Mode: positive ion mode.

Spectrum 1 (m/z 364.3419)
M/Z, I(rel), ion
89.060, 24, 
133.086, 7, 
151.096, 100, C6H15O4+
347.316, 34, C20H43O4+ loss of NH3
364.343, 34, C20H46NO4+ (precursor)
Identity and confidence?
Likely 2-[2-(2-tetradecoxyethoxy)ethoxy]ethanol, CCCCCCCCCCCCCCOCCOCCOCCO or a close isomer (C20H42O4, [M+NH4]+). Class: Organooxygen compounds. Elutes at 2.6 min.
Possible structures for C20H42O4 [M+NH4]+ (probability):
- 2-[2-(2-tetradecoxyethoxy)ethoxy]ethanol, CCCCCCCCCCCCCCOCCOCCOCCO, p=72%
- not listed, p=28%

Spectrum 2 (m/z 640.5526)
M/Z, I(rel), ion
279.232, 7, C18H31O2+
391.351, 2, 
405.370, 2, 
435.356, 3, 
559.470, 7, C36H63O4+ loss of C2H11NO2
577.481, 19, C36H65O5+ loss of C2H9NO
595.485, 6, 
595.510, 3, 
623.247, 3, 
640.549, 100, C38H74NO6+ (precursor)
Which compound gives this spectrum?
Best ion formula, uncertain: C38H74NO6+. Elutes at 2.3 min.

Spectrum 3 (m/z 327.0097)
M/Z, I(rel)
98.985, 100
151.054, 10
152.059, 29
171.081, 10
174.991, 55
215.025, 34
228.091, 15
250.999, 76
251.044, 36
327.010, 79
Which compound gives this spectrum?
Ion C9H19Cl3O4P+, likely [M+H]+ of C9H18Cl3O4P; structure open. Elutes at 2.3 min.

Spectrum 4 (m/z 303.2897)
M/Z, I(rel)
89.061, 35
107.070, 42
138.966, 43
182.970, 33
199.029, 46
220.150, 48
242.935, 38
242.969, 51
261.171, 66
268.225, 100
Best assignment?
Best ion formula, uncertain: C18H39O3+. This ion alone may not settle the call. Some main peaks are unassigned, so the spectrum may be mixed. Elutes at 2.8 min.

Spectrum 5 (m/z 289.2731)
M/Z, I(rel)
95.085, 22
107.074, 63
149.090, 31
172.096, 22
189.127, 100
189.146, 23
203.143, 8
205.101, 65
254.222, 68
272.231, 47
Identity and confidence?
Best ion formula, uncertain: C17H37O3+. This scan alone may not settle the call. Elutes at 2.3 min.

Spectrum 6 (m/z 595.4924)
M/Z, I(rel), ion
279.233, 12, C18H31O2+
391.359, 12, C26H47O2+
405.370, 14, C27H49O2+
435.351, 17, 
541.467, 11, 
559.474, 49, C36H63O4+ loss of 2 H2O
560.478, 37, C36H64O4+•
577.484, 100, C36H65O5+ loss of H2O
578.485, 16, 
595.494, 80, C36H67O6+ (precursor)
Best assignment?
Ion C36H67O6+, likely [M+H]+ of C36H66O6; structure open. Elutes at 2.4 min.

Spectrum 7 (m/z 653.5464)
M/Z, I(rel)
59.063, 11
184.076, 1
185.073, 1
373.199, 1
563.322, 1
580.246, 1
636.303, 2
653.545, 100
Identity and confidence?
Best ion formula, uncertain: C38H73N2O6+. This ion alone may not settle the call. Elutes at 2.3 min.

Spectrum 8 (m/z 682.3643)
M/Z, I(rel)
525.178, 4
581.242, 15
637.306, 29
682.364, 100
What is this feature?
Formula candidates: C35H56NO10S+ 0.12. Precursor loses C2H7N to 637.306. Elutes at 2.6 min.

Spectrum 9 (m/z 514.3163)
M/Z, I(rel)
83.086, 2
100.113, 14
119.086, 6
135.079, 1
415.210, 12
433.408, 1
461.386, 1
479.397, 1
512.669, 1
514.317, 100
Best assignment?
Small ions: 119.086 C9H11+, 100.113 C6H14N+, 83.086 C6H11+. Elutes at 2.9 min.

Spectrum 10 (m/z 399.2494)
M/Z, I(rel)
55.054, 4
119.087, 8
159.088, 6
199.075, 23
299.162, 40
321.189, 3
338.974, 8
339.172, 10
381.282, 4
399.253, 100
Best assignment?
[M+H]+ of C18H39O7P; a weak lead is Tri(butoxyethyl)phosphate, CCCCOCCOP(=O)(OCCOCCCC)OCCOCCCC or something close to it. Elutes at 2.3 min.

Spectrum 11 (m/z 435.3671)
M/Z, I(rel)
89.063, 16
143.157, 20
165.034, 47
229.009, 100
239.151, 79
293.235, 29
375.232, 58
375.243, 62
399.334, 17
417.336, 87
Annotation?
Unassigned. Elutes at 2.6 min.

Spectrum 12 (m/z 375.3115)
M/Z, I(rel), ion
357.302, 100, C21H41O4+ loss of H2O
375.310, 42, C21H43O5+ (precursor)
What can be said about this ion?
Ion C21H43O5+, likely [M+H]+ of C21H42O5; structure open. This scan alone may not settle the call. Elutes at 2.4 min.

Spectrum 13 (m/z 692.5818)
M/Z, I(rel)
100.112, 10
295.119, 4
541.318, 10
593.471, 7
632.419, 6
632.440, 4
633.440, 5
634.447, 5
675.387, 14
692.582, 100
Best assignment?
Small ions: 100.112 C6H14N+. Elutes at 2.3 min.

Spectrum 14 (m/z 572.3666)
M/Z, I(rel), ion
104.106, 3, C5H14NO+
354.217, 2, C17H34NNaO3P+
367.322, 2, C23H43O3+
512.300, 2, 
513.298, 28, C25H47NaO7P+ loss of C3H9N
527.335, 1, 
554.330, 2, 
572.370, 100, C28H56NNaO7P+ (precursor)
Identity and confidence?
Ion C28H56NNaO7P+, likely [M+Na]+ of C28H56NO7P; structure open. Class: Glycerophospholipids. Elutes at 2.5 min.

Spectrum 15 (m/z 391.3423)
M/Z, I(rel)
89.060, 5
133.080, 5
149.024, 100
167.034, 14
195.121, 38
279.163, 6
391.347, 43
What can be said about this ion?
Ion formula C22H47O5+; adduct and structure open. This scan alone may not settle the call. Elutes at 2.6 min.

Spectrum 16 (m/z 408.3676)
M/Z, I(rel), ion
89.062, 17, 
133.087, 19, 
177.111, 6, 
195.123, 100, C8H19O5+
391.343, 65, C22H47O5+ loss of NH3
408.371, 45, C22H50NO5+ (precursor)
What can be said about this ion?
[M+NH4]+ of C22H46O5; a weak lead is 2-[2-[2-(2-tetradecoxyethoxy)ethoxy]ethoxy]ethanol, CCCCCCCCCCCCCCOCCOCCOCCOCCO or something close to it. Class: Organooxygen compounds. Elutes at 2.6 min.
Possible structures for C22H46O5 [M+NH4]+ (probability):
- 2-[2-[2-(2-tetradecoxyethoxy)ethoxy]ethoxy]ethanol, CCCCCCCCCCCCCCOCCOCCOCCOCCO, p=51%
- not listed, p=49%

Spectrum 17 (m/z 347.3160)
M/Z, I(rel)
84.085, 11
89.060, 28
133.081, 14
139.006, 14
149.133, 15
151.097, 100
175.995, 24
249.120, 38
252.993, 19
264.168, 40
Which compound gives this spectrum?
Best ion formula, uncertain: C20H43O4+. Elutes at 2.6 min.

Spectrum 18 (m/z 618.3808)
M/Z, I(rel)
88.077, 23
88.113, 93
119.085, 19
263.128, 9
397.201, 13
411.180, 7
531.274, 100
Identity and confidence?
Formula candidates: C38H52NO6+ 0.23. Small ions: 119.085 C9H11+, 88.113 C5H14N+, 88.077 C4H10NO+. Elutes at 2.8 min.

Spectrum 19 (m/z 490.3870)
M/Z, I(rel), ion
74.096, 3, C4H12N+
83.088, 3, 
88.116, 7, 
100.113, 63, C6H14N+
149.019, 3, 
391.286, 4, C24H39O4+ loss of C6H13N
434.162, 12, 
447.273, 4, 
473.290, 8, 
490.391, 100, C30H52NO4+ (precursor)
What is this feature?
Best ion formula, uncertain: C30H52NO4+. This scan alone may not settle the call. Elutes at 2.9 min.

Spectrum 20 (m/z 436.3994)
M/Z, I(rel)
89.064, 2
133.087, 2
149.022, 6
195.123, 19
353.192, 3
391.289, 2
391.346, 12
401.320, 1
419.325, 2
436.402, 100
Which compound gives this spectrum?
Best ion formula, uncertain: C24H54NO5+. This scan alone may not settle the call. Elutes at 2.6 min.

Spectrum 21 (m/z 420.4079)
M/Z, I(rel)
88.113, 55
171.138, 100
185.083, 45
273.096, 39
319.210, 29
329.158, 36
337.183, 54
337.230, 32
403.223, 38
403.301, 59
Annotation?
Small ions: 88.113 C5H14N+. Elutes at 2.3 min.

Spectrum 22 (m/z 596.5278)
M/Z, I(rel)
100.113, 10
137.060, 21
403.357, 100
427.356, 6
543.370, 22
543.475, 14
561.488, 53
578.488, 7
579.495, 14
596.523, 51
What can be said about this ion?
Formula candidates: C36H70NO5+ 0.54. If C36H70NO5+: fragment formulas: 579.495 C36H67O5+, 561.488 C36H65O4+, 543.475 C36H63O3+, 137.060 C8H9O2+. Precursor loses H2O + NH3 to 561.488. Elutes at 2.8 min.

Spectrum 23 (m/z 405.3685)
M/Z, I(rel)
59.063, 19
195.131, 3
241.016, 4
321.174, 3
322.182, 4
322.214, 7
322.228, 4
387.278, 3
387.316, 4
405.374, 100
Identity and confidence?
Not annotated. Elutes at 2.7 min.

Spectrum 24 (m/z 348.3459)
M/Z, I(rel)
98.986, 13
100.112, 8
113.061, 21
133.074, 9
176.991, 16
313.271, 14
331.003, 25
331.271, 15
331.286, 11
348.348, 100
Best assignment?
Small ions: 113.061 C6H9O2+, 100.112 C6H14N+. Elutes at 2.8 min.

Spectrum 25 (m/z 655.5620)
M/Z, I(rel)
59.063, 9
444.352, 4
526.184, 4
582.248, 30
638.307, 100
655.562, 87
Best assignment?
Ion formula C38H75N2O6+; adduct and structure open. This ion alone may not settle the call. Elutes at 2.9 min.

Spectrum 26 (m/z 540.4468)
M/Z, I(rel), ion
89.061, 7, 
133.086, 14, 
177.112, 7, 
221.139, 2, 
283.176, 2, C12H27O7+
327.202, 55, C14H31O8+
523.422, 12, C28H59O8+ loss of NH3
540.448, 100, C28H62NO8+ (precursor)
Annotation?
Ion C28H62NO8+, likely [M+NH4]+ of C28H58O8; structure open. Elutes at 2.4 min.
Possible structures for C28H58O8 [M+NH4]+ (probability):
- CCCCCCCCCCCCCCOCCOCCOCCOCCOCCOCCOCCO, p=26%
- CCCCCCCCCCCCC(C)OCCOCCOCCOCCOCCOCCOCCO (in silico), p=6%
- not listed, p=68%

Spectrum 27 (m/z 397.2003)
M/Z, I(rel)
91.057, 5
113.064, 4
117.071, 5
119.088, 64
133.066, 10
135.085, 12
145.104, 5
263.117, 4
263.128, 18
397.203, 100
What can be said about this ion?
Ion formula C24H29O5+; adduct and structure open. This scan alone may not settle the call. Elutes at 2.6 min.

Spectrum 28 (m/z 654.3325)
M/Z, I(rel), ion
393.087, 5, C15H23O8P2+
525.181, 12, C25H35O8P2+
581.242, 32, C29H43O8P2+ loss of C4H11N
637.305, 100, C33H51O8P2+ loss of NH3
654.331, 13, C33H54NO8P2+ (precursor)
Identity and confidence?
[M+NH4]+ of C33H50O8P2; best candidate, uncertain: CC(C)(C)c1ccc(OP2(=O)OCC3(CO2)COP(=O)(Oc2ccc(C(C)(C)C)cc2C(C)(C)C)OC3)c(C(C)(C)C)c1. Elutes at 2.5 min.
Possible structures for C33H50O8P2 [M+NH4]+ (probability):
- CC(C)(C)c1ccc(OP2(=O)OCC3(CO2)COP(=O)(Oc2ccc(C(C)(C)C)cc2C(C)(C)C)OC3)c(C(C)(C)C)c1, p=63%
- not listed, p=37%

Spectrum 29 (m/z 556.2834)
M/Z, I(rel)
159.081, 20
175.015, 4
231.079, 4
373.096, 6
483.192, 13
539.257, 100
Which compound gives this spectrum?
Formula candidates: C28H43N3NaO5S+ 0.08. Precursor loses NH3 to 539.257. Elutes at 2.9 min.

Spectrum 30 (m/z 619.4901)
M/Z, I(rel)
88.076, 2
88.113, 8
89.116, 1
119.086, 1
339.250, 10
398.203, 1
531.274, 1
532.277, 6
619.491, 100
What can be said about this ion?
Small ions: 119.086 C9H11+, 88.113 C5H14N+, 88.076 C4H10NO+. Elutes at 2.9 min.

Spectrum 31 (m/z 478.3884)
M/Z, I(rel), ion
88.075, 16, C4H10NO+
88.113, 79, C5H14N+
100.114, 9, 
418.238, 10, 
443.313, 12, 
443.347, 11, 
460.193, 11, 
461.307, 10, 
461.360, 9, C29H49O4+ loss of NH3
478.388, 100, C29H52NO4+ (precursor)
Identity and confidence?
Best ion formula, uncertain: C29H52NO4+. Class: Steroids and steroid derivatives. Elutes at 2.9 min.

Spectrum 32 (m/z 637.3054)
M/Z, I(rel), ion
337.025, 4, 
393.087, 4, C15H23O8P2+
469.119, 3, C21H27O8P2+
525.180, 14, C25H35O8P2+
581.243, 50, C29H43O8P2+ loss of C4H8
637.306, 100, C33H51O8P2+ (precursor)
What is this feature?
Best ion formula, uncertain: C33H51O8P2+. This ion alone may not settle the call. Elutes at 2.7 min.

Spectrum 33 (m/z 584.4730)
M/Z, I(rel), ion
89.060, 5, C4H9O2+
133.086, 10, C6H13O3+
177.112, 7, C8H17O4+
327.202, 2, C14H31O8+
371.228, 44, C16H35O9+
526.375, 4, 
567.447, 6, C30H63O9+ loss of NH3
584.473, 100, C30H66NO9+ (precursor)
Which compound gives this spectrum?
[M+NH4]+ of C30H62O9; a weak lead is CCCCCCCCCCCCCCOCCOCCOCCOCCOCCOCCOCCOCCO or something close to it. Class: Organooxygen compounds. Elutes at 2.3 min.
Possible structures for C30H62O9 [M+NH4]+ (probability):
- CCCCCCCCCCCCCCOCCOCCOCCOCCOCCOCCOCCOCCO, p=39%
- CCCCCCCCCCCCC(C)OCCOCCOCCOCCOCCOCCOCCOCCO (in silico), p=5%
- not listed, p=56%

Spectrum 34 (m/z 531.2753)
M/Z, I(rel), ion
119.086, 59, C9H11+
133.065, 12, C9H9O+
235.149, 3, C18H19+
263.128, 11, C15H19O4+
307.117, 6, C16H19O6+
397.201, 13, C24H29O5+
411.182, 8, C24H27O6+
531.275, 100, C33H39O6+ (precursor)
Identity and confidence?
Best ion formula, uncertain: C33H39O6+. This ion alone may not settle the call. Elutes at 2.6 min.

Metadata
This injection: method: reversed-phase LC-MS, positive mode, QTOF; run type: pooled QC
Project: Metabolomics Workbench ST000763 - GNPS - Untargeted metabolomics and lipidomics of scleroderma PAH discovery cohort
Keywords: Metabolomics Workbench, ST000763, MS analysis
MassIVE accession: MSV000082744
